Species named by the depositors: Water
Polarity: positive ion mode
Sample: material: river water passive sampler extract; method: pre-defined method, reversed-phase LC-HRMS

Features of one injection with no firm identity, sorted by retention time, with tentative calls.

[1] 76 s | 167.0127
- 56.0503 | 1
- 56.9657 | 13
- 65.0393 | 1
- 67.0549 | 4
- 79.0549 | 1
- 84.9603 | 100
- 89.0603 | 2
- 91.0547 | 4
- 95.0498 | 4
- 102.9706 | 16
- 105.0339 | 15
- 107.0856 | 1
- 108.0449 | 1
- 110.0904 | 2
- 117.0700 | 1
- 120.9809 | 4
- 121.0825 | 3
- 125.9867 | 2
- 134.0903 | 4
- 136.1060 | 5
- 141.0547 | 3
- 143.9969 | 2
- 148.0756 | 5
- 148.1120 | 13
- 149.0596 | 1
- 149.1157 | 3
Likely inorganic or metal-containing ion. Estimated probability 0.80.

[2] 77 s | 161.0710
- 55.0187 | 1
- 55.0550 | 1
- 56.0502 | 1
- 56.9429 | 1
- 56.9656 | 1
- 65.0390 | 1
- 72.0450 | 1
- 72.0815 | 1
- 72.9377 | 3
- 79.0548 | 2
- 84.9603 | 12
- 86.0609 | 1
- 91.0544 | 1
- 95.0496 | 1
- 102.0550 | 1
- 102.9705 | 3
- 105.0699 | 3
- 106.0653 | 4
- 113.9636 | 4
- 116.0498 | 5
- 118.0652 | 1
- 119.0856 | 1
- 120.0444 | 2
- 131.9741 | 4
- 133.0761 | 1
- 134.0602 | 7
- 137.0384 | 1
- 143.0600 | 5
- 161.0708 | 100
Likely formula C9H8N2O ([M+H]+, ion C9H9N2O+). Estimated probability 0.75.
Candidates for C9H8N2O [M+H]+, with the chance of each: 5-amino-2H-isoquinolin-1-one, Nc1cccc2c(=O)[nH]ccc12, p=0.15; 1-Methylquinazolin-4(1H)-one, Cn1cnc(=O)c2ccccc21, p=0.08; other, p=0.77
Fragment ions: 55.0187 C3H3O+; 56.0502 C3H6N+; 65.0390 C5H5+; 72.0450 C3H6NO+; 79.0548 C6H7+; 91.0544 C7H7+; 95.0496 C6H7O+; 105.0699 C8H9+; 106.0653 C7H8N+; 116.0498 C8H6N+; 118.0652 C8H8N+; 120.0444 C7H6NO+; 133.0761 C8H9N2+; 134.0602 C8H8NO+; 143.0600 C9H7N2+; 161.0708 C9H9N2O+ (precursor)

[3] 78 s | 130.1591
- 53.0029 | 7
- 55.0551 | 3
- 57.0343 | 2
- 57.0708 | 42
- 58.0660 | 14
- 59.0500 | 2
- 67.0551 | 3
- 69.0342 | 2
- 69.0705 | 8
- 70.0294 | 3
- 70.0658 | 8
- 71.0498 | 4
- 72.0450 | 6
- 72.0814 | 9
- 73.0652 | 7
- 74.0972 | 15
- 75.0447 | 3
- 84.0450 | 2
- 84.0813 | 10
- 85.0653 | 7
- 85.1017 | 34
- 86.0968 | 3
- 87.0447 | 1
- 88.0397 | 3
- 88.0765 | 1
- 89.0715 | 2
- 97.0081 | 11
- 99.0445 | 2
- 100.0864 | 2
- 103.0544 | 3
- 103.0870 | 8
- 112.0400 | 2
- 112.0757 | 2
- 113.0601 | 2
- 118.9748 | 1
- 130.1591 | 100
Ion formula probably C8H20N+. Likely class: Organonitrogen compounds. Estimated probability 0.78.
Fragment ions: 55.0551 C4H7+; 57.0708 C4H9+; 58.0660 C3H8N+; 69.0705 C5H9+; 72.0814 C4H10N+; 74.0972 C4H12N+; 85.1017 C6H13+; 86.0968 C5H12N+; 130.1591 C8H20N+ (precursor)

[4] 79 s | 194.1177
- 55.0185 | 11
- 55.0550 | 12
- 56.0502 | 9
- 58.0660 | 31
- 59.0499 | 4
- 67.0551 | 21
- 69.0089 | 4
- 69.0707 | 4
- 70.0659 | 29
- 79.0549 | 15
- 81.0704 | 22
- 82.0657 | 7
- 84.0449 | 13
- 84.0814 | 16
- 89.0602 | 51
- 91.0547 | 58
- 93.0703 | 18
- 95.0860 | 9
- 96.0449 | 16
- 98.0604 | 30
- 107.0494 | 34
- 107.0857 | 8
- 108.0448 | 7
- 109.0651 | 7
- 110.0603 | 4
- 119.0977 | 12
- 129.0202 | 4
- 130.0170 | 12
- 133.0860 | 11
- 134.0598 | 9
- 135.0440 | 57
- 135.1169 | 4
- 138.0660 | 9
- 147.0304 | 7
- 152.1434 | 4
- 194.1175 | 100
Ion formula probably C11H16NO2+. Estimated probability 0.86.
Fragment ions: 55.0185 C3H3O+; 55.0550 C4H7+; 56.0502 C3H6N+; 58.0660 C3H8N+; 59.0499 C3H7O+; 67.0551 C5H7+; 69.0707 C5H9+; 70.0659 C4H8N+; 79.0549 C6H7+; 81.0704 C6H9+; 82.0657 C5H8N+; 84.0449 C4H6NO+; 84.0814 C5H10N+; 91.0547 C7H7+; 93.0703 C7H9+; 95.0860 C7H11+; 96.0449 C5H6NO+; 98.0604 C5H8NO+; 107.0494 C7H7O+; 107.0857 C8H11+; 108.0448 C6H6NO+; 109.0651 C7H9O+; 110.0603 C6H8NO+; 134.0598 C8H8NO+; 135.0440 C8H7O2+; 135.1169 C10H15+; 194.1175 C11H16NO2+ (precursor)

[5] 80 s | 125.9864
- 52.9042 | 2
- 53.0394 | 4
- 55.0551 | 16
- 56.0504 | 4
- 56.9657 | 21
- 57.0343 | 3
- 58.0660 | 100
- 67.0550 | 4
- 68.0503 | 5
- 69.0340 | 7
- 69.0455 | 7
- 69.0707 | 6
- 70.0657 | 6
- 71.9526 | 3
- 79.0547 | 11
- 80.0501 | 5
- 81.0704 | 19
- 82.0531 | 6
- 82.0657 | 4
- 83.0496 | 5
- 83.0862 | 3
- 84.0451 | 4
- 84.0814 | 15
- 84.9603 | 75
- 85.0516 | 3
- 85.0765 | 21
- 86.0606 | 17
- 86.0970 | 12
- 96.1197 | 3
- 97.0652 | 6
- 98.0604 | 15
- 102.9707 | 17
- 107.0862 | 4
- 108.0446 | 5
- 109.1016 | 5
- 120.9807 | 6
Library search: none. No confident formula.

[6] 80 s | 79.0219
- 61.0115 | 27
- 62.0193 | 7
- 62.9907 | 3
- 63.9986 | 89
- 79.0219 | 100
Ion formula probably C2H7OS+. Estimated probability 0.90.
Candidates for C2H6OS [M+H]+, with the chance of each: Dimethyl sulfoxide, C[S+](C)[O-], p=0.31; 2-Mercaptoethanol, OCCS, p=0.04; other, p=0.65
Fragment ions: 61.0115 C2H5S+; 79.0219 C2H7OS+ (precursor)

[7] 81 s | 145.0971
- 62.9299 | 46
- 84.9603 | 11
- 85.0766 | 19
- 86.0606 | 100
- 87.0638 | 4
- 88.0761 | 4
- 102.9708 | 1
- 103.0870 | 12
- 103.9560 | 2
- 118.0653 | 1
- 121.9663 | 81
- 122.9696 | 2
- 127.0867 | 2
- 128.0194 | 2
Composition C6H13N2O2+; not identified further. May be an in-source fragment.

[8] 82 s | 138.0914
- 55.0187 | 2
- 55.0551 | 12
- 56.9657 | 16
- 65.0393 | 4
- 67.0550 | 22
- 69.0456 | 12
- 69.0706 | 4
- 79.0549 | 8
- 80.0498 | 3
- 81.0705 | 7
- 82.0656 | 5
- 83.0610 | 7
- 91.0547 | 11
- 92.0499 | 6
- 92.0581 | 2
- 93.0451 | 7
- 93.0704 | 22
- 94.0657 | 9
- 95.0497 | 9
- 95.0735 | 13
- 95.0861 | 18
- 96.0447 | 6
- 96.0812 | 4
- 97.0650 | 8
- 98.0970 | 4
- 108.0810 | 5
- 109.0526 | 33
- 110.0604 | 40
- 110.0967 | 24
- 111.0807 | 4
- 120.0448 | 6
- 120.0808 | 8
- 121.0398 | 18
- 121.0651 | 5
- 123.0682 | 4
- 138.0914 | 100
Likely formula C8H11NO ([M+H]+, ion C8H12NO+). Estimated probability 0.82.
Fragment ions: 55.0187 C3H3O+; 55.0551 C4H7+; 65.0393 C5H5+; 67.0550 C5H7+; 69.0706 C5H9+; 79.0549 C6H7+; 80.0498 C5H6N+; 81.0705 C6H9+; 82.0656 C5H8N+; 91.0547 C7H7+; 92.0499 C6H6N+; 93.0704 C7H9+; 94.0657 C6H8N+; 95.0497 C6H7O+; 95.0861 C7H11+; 96.0447 C5H6NO+; 96.0812 C6H10N+; 97.0650 C6H9O+; 108.0810 C7H10N+; 109.0526 C6H7NO+•; 110.0604 C6H8NO+; 110.0967 C7H12N+; 111.0807 C7H11O+; 120.0808 C8H10N+; 121.0651 C8H9O+; 123.0682 C7H9NO+•; 138.0914 C8H12NO+ (precursor)
